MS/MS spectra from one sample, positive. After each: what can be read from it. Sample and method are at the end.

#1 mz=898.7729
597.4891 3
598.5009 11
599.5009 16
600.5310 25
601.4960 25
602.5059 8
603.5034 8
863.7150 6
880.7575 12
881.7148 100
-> Tentative composition C57H102NO6+. The selected precursor is its M+2 isotope peak. tR 1607 s.

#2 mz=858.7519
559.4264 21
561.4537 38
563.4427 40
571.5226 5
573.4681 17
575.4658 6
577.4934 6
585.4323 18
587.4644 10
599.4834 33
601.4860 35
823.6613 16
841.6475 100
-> Ion formula C54H100NO6+; adduct and structure open. This scan alone may not settle the call. Much of the strong signal is not assigned to this ion. tR 1624 s.

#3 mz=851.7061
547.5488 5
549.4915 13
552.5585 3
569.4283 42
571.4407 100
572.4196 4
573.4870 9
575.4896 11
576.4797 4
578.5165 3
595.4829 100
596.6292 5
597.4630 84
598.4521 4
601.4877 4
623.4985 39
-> Ion formula C53H96NaO6+; adduct and structure open. This scan alone may not settle the call. tR 1628 s.

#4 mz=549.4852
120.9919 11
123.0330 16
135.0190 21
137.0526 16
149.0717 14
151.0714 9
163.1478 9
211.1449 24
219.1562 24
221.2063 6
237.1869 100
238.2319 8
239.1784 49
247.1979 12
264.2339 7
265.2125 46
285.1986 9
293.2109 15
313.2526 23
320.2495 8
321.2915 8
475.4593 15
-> Ion formula C35H65O4+; adduct and structure open. This scan alone may not settle the call. tR 1628 s.

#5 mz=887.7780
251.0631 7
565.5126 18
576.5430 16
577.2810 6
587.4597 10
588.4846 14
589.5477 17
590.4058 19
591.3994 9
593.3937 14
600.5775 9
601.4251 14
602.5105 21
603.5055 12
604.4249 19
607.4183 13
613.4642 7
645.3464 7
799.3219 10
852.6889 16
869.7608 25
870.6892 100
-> Tentative composition C55H103N2O6+. Another ion of the same compound would help confirm this. Much of the strong signal is not assigned to this ion. tR 1629 s.

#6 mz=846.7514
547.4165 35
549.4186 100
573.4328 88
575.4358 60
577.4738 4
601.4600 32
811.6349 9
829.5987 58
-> Tentative composition C53H100NO6+. Much of the strong signal is not assigned to this ion. tR 1631 s.

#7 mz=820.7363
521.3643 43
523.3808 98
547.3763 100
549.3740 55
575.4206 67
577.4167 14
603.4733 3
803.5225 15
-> Tentative composition C51H98NO6+. This scan alone may not settle the call. Much of the strong signal is not assigned to this ion. tR 1631 s.

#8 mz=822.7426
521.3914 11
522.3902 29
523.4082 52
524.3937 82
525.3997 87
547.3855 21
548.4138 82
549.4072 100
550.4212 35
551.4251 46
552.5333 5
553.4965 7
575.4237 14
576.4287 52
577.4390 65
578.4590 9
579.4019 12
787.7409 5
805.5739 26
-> Tentative composition C51H98NO6+. The selected precursor is its M+2 isotope peak. tR 1634 s.

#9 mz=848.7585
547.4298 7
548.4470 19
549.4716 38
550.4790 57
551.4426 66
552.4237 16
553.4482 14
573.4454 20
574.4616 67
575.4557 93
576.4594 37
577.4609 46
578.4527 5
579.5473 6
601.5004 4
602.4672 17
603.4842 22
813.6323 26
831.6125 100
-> Ion formula C53H100NO6+; adduct and structure open. The selected precursor is its M+2 isotope peak. tR 1636 s.

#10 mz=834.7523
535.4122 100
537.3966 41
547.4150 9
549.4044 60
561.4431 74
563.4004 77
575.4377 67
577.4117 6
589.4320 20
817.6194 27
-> Tentative composition C52H100NO6+. Much of the strong signal is not assigned to this ion. tR 1638 s.

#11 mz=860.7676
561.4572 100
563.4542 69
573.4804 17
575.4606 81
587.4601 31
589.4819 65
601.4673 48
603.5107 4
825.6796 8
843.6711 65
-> Tentative composition C54H102NO6+. Much of the strong signal is not assigned to this ion. tR 1640 s.

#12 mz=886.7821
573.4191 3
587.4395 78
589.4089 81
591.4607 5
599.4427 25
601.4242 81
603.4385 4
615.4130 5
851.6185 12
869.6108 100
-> Tentative composition C56H104NO6+. This scan alone may not settle the call. Much of the strong signal is not assigned to this ion. tR 1642 s.

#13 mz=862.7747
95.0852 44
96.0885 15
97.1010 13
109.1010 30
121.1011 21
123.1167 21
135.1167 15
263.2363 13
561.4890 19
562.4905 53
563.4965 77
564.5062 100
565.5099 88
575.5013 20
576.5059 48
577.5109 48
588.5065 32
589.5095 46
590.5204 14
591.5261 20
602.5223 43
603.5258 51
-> Tentative composition C54H102NO6+. The selected precursor is its M+2 isotope peak. tR 1643 s.

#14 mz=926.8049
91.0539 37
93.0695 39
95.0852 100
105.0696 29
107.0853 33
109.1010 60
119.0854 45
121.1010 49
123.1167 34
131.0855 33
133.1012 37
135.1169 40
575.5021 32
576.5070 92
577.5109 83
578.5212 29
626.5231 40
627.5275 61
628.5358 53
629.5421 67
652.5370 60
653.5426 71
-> Tentative composition C59H106NO6+. tR 1644 s.

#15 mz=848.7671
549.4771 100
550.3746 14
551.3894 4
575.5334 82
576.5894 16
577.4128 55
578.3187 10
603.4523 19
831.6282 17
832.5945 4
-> Tentative composition C53H102NO6+. Much of the strong signal is not assigned to this ion. tR 1650 s.

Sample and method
Species: Homo sapiens
MS platform: LTQ Velos ETD
Sample: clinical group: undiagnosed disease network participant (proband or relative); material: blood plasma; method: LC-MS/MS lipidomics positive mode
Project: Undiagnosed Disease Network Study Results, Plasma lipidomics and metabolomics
